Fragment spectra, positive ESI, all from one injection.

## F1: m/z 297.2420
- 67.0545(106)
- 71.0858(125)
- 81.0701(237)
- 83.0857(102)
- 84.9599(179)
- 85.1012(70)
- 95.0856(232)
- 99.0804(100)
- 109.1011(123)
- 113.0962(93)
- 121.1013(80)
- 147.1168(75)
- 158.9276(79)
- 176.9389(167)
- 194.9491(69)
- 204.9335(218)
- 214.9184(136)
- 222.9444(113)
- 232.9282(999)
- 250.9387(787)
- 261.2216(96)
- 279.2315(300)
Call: The ion is C18H33O3+. Much of the strong signal is not assigned to this ion. RT 5.6 min.

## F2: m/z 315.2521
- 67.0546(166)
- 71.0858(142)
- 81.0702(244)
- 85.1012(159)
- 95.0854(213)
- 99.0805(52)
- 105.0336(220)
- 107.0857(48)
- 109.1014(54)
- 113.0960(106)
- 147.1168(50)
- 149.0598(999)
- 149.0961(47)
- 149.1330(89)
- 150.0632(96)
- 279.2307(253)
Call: Ion formula probably C18H35O4+. RT 5.6 min.

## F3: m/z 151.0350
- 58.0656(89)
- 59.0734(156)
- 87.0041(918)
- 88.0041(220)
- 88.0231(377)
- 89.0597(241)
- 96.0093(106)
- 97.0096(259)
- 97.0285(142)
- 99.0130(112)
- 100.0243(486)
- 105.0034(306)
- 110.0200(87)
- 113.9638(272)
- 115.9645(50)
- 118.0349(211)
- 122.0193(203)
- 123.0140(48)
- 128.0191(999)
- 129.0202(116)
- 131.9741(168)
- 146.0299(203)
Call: Probably not a sample metabolite as such: magnesium adduct ion, MgC5H7N2O2+. RT 5.7 min.

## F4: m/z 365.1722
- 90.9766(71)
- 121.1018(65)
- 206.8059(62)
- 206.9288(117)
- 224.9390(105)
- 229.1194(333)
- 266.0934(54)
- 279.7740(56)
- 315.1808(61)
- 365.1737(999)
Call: Ion formula probably C21H26NaO4+. This scan alone may not settle the call. RT 5.6 min.

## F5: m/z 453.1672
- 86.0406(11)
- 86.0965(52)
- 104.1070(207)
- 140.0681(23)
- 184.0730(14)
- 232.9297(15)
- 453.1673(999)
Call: Small ions: 104.1070 C5H14NO+, 86.0965 C5H12N+. Often a marker: 104.1070 (choline); isomers are possible. RT 5.6 min.

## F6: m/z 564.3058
- 67.0546(75) [C5H7+]
- 79.0544(67) [C6H7+]
- 81.0700(65) [C6H9+]
- 86.0965(409) [C5H12N+]
- 91.0542(78) [C7H7+]
- 93.0699(76) [C7H9+]
- 95.0855(59) [C7H11+]
- 104.1068(41) [C5H14NO+]
- 105.0700(49) [C8H9+]
- 119.0855(50) [C9H11+]
- 131.0855(55) [C10H11+]
- 146.9818(999) [C2H5NaO4P+]
- 359.2584(68) [C23H35O3+]
- 381.2402(213)
- 505.2324(388) [C25H39NaO7P+ (C3H9N lost)]
- 506.2365(52)
- 564.3063(102) [C28H48NNaO7P+ (precursor)]
Call: Likely the lipid LPC 20:5 (C28H48NO7P, [M+Na]+). RT 5.7 min.

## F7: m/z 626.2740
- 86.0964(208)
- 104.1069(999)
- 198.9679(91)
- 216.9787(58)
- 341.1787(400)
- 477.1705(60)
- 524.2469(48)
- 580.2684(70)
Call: Small ions: 104.1069 C5H14NO+, 86.0964 C5H12N+. Often a marker: 104.1069 (choline), 86.0964 (leucine or isoleucine immonium); isomers are possible. RT 5.7 min.

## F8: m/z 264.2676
- 57.0703(68) [C4H9+]
- 67.0546(16) [C5H7+ (C13H27N lost)]
- 69.0699(16) [C5H9+ (C13H25N lost)]
- 71.0856(15) [C5H11+ (C13H23N lost)]
- 73.9664(12)
- 82.0652(145) [C5H8N+ (C13H26 lost)]
- 90.9768(14)
- 93.0699(17) [C7H9+ (C11H25N lost)]
- 95.0852(20) [C7H11+ (C11H23N lost)]
- 107.0856(22) [C8H11+ (C10H23N lost)]
- 117.8518(13)
- 119.0490(16)
- 135.0031(101)
- 166.9434(15)
- 205.1586(57)
- 264.2683(999) [C18H34N+ (precursor)]
Call: Ion formula probably C18H34N+. RT 5.6 min.

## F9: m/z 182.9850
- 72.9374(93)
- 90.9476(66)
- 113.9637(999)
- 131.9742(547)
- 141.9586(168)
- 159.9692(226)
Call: Likely inorganic or metal-containing ion. RT 5.6 min.

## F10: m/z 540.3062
- 67.0546(84) [C5H7+]
- 81.0700(114) [C6H9+]
- 86.0965(334) [C5H12N+]
- 93.0700(47) [C7H9+]
- 95.0855(95) [C7H11+]
- 104.1068(53) [C5H14NO+]
- 107.0856(45) [C8H11+]
- 109.1012(52) [C8H13+]
- 146.9818(999) [C2H5NaO4P+]
- 335.2579(243) [C21H35O3+]
- 357.2397(94)
- 481.2323(426) [C23H39NaO7P+ (C3H9N lost)]
- 482.2372(45)
- 540.3056(160) [C26H48NNaO7P+ (precursor)]
Call: Tentatively the lipid LPC 18:3 (C26H48NO7P, [M+Na]+). RT 5.7 min.

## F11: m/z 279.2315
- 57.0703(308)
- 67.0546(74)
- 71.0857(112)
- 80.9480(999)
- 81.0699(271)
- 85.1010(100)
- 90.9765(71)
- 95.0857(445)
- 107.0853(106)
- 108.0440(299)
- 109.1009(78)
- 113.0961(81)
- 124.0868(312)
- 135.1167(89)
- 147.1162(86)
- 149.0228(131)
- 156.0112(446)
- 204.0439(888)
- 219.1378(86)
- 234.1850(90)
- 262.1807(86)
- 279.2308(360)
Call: The ion is C18H31O2+. This scan alone may not settle the call. RT 5.6 min.

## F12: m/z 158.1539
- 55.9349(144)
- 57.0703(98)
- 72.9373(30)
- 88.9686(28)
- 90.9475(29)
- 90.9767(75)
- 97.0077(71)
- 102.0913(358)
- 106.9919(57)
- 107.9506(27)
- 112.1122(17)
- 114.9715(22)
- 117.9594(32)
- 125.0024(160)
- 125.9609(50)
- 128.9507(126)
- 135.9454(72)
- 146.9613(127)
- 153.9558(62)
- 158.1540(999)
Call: Ion C9H20NO+, likely [M+H]+ of C9H19NO; structure open. RT 5.6 min.

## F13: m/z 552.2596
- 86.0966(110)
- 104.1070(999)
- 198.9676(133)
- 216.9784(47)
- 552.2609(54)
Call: Ranked ion formulas (unconfirmed): C26H43NNaO8S+ (score 0.29, explains 88%). Small ions: 104.1070 C5H14NO+, 86.0966 C5H12N+. Often a marker: 104.1070 (choline); isomers are possible. RT 5.7 min.

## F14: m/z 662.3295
- 62.0605(111) [C2H8NO+]
- 67.0546(121) [C5H7+]
- 79.0544(125) [C6H7+]
- 81.0701(105) [C6H9+]
- 86.0601(440) [C4H8NO+]
- 91.0544(136) [C7H7+]
- 93.0700(247) [C7H9+]
- 95.0854(101) [C7H11+]
- 97.0281(171) [C5H5O2+]
- 107.0854(119) [C8H11+]
- 110.0601(259) [C6H8NO+]
- 119.0857(251) [C9H11+]
- 122.0600(245) [C7H8NO+]
- 131.0855(136) [C10H11+]
- 140.0706(527) [C7H10NO2+]
- 152.0701(495) [C8H10NO2+]
- 170.0813(279) [C8H12NO3+]
- 188.0918(130) [C8H14NO4+]
- 220.0365(108) [C7H11NO5P+]
- 359.2585(999) [C23H35O3+]
- 360.2622(86)
- 560.2786(87) [C30H43NO7P+ (CH10O5 lost)]
Call: Ion formula probably C31H53NO12P+. RT 5.6 min.
Ranked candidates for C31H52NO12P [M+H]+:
CCC=CCC=CCC=CCC=CCC=CCCCC(=O)OC(CO)COP(=O)(O)OCCNCC1(O)OCC(O)C(O)C1O (in silico), p=9%
CCC=CCC=CCC=CCC=CCC=CCCCC(=O)OCC(O)COP(=O)(O)OCCNCC1(O)OCC(O)C(O)C1O (in silico), p=6%
other, p=85%

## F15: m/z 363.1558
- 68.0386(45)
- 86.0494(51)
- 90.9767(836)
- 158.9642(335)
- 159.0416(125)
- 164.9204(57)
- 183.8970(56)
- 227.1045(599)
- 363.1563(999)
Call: Ion formula probably C21H24NaO4+. This scan alone may not settle the call. RT 5.7 min.
